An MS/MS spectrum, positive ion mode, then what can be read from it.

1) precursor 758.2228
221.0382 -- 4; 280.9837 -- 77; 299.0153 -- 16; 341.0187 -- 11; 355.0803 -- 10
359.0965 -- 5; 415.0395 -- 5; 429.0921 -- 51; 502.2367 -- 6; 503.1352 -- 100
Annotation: Likely siloxane background ion. A better scan would help confirm this. Confidence 0.93. Retention time: 2.4 min.

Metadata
Organism: Homo sapiens
Acquired on: LTQ Orbitrap Velos
Preparation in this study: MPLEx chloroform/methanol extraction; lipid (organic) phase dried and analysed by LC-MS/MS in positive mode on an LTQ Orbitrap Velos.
Treatment: MERS-CoV delta16 mutant infection
Time: 18 hours
Material: Calu-3 2B4 cells
Method: lipidomics, positive mode
Project: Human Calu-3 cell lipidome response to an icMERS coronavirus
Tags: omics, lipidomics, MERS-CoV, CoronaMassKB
